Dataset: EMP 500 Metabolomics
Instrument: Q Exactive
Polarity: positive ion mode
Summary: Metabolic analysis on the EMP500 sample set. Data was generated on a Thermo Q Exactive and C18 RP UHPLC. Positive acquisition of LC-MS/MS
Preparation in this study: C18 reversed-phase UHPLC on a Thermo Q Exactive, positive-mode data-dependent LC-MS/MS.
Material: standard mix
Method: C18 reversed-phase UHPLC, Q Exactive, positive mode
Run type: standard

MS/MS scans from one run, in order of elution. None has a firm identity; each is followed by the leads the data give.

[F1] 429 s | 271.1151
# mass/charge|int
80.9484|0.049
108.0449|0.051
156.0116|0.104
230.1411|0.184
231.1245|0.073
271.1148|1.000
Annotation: Likely inorganic or metal-containing ion. This scan alone may not settle the call.

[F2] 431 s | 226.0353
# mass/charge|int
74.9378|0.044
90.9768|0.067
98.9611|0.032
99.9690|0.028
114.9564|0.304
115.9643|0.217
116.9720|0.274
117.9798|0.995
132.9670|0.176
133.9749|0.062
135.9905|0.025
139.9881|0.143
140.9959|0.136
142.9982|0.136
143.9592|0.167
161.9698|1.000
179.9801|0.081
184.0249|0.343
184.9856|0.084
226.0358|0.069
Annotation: Likely inorganic or metal-containing ion.

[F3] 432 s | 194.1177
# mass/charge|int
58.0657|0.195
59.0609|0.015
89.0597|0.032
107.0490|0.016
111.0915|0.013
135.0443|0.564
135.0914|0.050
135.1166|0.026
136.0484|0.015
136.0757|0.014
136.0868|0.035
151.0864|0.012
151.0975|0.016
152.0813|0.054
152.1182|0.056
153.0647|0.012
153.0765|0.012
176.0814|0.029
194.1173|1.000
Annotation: Neutral losses: C3H9N to 135.0443. The ion is C11H16NO2+. This scan alone may not settle the call.
Structure candidates for C11H16NO2 [M]+, most likely first: (4-carboxyphenyl)methyl-trimethylazanium, C[N+](C)(C)Cc1ccc(C(=O)O)cc1: 0.37; something else: 0.63

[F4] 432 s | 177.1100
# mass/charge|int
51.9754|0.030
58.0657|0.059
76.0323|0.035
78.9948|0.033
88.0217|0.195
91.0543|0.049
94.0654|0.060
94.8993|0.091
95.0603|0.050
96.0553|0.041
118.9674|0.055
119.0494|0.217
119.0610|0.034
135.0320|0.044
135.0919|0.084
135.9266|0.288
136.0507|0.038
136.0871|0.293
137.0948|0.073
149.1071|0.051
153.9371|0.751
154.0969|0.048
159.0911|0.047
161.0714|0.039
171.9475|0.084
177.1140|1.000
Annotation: No formula scored well. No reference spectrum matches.

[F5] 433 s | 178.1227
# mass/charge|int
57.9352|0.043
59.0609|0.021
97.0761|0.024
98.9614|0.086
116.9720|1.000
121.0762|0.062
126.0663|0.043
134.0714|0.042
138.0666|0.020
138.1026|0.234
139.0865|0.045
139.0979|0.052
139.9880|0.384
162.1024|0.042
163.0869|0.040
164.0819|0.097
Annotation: Tentative composition C11H16NO+. This scan alone may not settle the call. Some main peaks are unassigned, so the spectrum may be mixed.

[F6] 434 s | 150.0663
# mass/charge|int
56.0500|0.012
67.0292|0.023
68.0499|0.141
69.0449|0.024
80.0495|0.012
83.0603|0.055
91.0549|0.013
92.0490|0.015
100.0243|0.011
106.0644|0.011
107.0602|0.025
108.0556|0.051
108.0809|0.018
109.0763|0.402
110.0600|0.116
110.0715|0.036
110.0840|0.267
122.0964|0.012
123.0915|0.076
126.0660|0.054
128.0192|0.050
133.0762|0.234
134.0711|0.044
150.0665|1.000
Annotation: Neutral losses: C2H2O to 108.0556. Tentative composition C7H8N3O+.

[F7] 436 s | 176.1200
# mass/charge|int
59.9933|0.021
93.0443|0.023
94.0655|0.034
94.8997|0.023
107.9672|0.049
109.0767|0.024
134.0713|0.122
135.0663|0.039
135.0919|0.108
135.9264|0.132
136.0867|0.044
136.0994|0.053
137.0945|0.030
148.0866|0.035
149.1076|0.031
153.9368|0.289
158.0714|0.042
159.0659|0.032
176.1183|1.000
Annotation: No formula scored well. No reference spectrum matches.

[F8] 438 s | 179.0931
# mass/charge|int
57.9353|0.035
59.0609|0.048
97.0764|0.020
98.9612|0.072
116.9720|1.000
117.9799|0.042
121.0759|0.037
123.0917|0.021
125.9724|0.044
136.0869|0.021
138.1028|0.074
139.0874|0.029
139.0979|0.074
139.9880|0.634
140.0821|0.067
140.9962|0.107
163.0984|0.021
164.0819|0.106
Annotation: Tentative composition C8H11N4O+. This scan alone may not settle the call. Some main peaks are unassigned, so the spectrum may be mixed.
